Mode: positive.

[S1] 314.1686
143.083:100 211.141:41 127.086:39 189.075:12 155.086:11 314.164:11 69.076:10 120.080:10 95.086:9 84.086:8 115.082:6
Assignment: Small ions: 155.086 C12H11+, 120.080 C8H10N+, 95.086 C7H11+. RT 922 s.

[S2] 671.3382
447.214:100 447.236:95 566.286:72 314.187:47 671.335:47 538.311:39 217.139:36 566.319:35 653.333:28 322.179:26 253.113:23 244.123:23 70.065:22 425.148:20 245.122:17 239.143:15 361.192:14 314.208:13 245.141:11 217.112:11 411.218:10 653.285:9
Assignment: Precursor loses H2O to 653.333. Small ions: 70.065 C4H8N+. Possible markers: 70.065 (proline immonium). RT 925 s.

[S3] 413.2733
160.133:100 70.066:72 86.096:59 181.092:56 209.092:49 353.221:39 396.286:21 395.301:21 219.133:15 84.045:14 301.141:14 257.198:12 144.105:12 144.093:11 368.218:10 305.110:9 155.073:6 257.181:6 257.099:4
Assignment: Small ions: 86.096 C5H12N+, 84.045 C4H6NO+, 70.066 C4H8N+. Possible markers: 86.096 (leucine or isoleucine immonium), 70.066 (proline immonium). RT 902 s.

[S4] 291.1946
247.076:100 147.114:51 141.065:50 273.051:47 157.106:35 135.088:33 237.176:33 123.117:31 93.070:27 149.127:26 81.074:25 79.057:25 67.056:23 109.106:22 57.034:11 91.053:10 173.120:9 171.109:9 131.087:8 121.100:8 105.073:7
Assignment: Small ions: 131.087 C10H11+, 123.117 C9H15+, 93.070 C7H9+, 57.034 C3H5O+. RT 920 s.

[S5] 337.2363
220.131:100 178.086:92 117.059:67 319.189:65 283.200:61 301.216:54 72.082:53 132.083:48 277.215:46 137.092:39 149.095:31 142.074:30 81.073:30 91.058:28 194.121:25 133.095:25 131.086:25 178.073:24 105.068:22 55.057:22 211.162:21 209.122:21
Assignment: Tentative composition C20H33O4+. Much of the strong signal is not assigned to this ion. RT 916 s.

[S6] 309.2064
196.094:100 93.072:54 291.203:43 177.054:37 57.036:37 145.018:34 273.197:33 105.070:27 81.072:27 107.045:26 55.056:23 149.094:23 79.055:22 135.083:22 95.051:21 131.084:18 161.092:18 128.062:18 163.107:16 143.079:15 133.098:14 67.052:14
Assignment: Tentative composition C18H29O4+. Much of the strong signal is not assigned to this ion. RT 899 s.

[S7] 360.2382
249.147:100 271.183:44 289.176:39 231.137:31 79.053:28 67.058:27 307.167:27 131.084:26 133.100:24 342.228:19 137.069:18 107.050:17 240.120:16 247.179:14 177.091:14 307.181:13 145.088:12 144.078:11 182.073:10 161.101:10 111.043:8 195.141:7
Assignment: Precursor loses H2O to 342.228. Small ions: 107.050 C7H7O+. RT 898 s.

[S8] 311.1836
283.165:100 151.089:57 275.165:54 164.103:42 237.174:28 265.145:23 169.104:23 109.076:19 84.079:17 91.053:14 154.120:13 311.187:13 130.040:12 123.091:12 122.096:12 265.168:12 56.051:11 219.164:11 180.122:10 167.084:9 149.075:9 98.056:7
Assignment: Small ions: 123.091 C7H11N2+, 122.096 C8H12N+, 109.076 C6H9N2+, 56.051 C3H6N+. RT 907 s.

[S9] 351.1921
178.087:100[C10H12NO2+ (C8H15NO3 lost)] 132.079:72 279.151:54[C18H19N2O+ (H8O4 lost)] 105.071:36[C8H9+] 72.081:25[C4H10N+] 307.193:16 278.140:15[C15H20NO4+ (C3H7NO lost)] 117.057:13[C8H7N+•] 185.099:12 262.138:11 130.063:10 128.069:10 119.078:10 333.218:8 146.122:5 93.073:4 91.053:4
Assignment: Tentative composition C18H27N2O5+. Another ion of the same compound would help confirm this. Confidence 0.52. RT 906 s.

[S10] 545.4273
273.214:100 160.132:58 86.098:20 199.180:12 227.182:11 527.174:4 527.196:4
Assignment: Composition C28H57N4O6+; not identified further. RT 912 s.

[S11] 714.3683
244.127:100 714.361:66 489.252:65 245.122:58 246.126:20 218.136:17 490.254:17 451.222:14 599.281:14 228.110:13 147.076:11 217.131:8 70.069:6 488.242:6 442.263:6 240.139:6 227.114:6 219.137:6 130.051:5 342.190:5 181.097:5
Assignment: Small ions: 147.076 C5H11N2O3+, 130.051 C5H8NO3+. RT 911 s.

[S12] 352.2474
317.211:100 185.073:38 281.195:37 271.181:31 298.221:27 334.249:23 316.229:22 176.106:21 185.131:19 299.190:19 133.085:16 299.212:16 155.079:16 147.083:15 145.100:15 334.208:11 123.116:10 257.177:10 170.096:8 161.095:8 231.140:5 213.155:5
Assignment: Precursor loses H2O + NH3 to 317.211, 2 H2O to 316.229. RT 917 s.

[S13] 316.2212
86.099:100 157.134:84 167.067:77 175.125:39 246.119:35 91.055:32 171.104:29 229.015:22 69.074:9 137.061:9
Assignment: Small ions: 91.055 C7H7+. Possible markers: 91.055 (benzyl or tropylium). RT 894 s.

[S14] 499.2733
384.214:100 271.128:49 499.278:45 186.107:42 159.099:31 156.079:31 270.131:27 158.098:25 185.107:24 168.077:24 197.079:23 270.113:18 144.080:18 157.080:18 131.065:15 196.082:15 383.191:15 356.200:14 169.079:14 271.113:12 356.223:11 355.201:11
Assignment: C26H36N5O5+; most likely C26H35N5O5 as [M+H]+. No structure assigned. What was isolated is the M+1 isotope of that ion. Confidence 0.89. RT 912 s.

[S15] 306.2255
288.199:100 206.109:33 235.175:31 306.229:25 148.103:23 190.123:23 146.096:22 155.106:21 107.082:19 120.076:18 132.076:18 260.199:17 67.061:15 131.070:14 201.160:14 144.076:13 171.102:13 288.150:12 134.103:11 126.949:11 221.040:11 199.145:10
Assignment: Not annotated. RT 905 s.

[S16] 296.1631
296.163:100[precursor] 280.132:31[C18H18NO2+ (CH4 lost)] 236.144:31[C17H18N+ (C2H4O2 lost)] 220.113:18[C16H14N+ (C3H8O2 lost)] 218.995:18 193.090:14[C14H11N+•] 237.018:11 250.161:7[C18H20N+ (CH2O2 lost)] 221.118:6 149.025:6 266.104:5 206.103:5 200.999:4 162.985:4 234.130:4[C17H16N+ (C2H6O2 lost)] 208.104:3 194.099:3 173.003:3 135.079:3 281.146:3 209.022:2 86.099:2
Assignment: C19H22NO2+; most likely C19H21NO2 as [M+H]+. No structure assigned. Confidence 0.77. RT 902 s.
Ranked candidates for C19H21NO2 [M+H]+: 3-[4-(1-methyl-2,3-dihydroindol-5-yl)phenyl]butanoic acid, CC(CC(=O)O)c1ccc(-c2ccc3c(c2)CCN3C)cc1, p=0.15 | 3-[3-(1-methyl-2,3-dihydroindol-5-yl)phenyl]butanoic acid, CC(CC(=O)O)c1cccc(-c2ccc3c(c2)CCN3C)c1, p=0.10 | 3-(4a,9,10-trimethylacridin-2-yl)propanoic acid, CC1=C2C=C(CCC(=O)O)C=CC2(C)N(C)c2ccccc21, p=0.09 | other, p=0.66

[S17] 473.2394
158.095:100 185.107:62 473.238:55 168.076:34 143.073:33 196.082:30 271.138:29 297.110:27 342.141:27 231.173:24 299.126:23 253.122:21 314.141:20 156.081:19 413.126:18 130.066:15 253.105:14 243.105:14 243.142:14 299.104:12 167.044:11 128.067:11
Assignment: Small ions: 156.081 C11H10N+, 130.066 C9H8N+. Possible markers: 130.066 (indole methylene). RT 923 s.

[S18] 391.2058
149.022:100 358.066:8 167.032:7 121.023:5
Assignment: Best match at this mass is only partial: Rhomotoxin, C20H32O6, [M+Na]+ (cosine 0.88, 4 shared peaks). RT 906 s.

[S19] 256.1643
143.081:100[C6H11N2O2+ (C6H11NO lost)] 101.031:19 115.084:19 165.069:17 211.144:14[C11H19N2O2+ (CH3NO lost)] 55.055:12[C4H7+] 141.100:11 115.049:10[C4H7N2O2+ (C8H15NO lost)] 140.916:8
Assignment: Tentative composition C12H22N3O3+. Confidence 0.61. RT 913 s.

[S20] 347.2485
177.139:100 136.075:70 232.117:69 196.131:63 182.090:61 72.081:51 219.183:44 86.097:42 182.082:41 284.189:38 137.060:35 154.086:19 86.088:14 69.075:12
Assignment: Small ions: 86.097 C5H12N+, 72.081 C4H10N+. Possible markers: 86.097 (leucine or isoleucine immonium). RT 897 s.

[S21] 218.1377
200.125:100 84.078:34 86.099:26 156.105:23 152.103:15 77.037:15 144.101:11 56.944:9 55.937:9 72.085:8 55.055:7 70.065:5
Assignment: Tentative composition C10H20NO4+. The call may need more than this one scan. RT 901 s.

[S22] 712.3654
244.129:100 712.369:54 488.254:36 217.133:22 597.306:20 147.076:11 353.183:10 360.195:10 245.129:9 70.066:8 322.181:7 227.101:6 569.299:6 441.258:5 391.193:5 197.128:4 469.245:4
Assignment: Small ions: 147.076 C5H11N2O3+, 70.066 C4H8N+. RT 912 s.

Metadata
Source given for the study: vinegar
Mass spectrometer: Agilent 5977B,  TripleTOF5600
Sample metadata: material: commercial vinegar
Title: Comprehensive Metabolomic Comparison of Five Cereal Vinegars Using Non-Targeted and Chemical Isotope Labeling LC-MS Analysis
Accession: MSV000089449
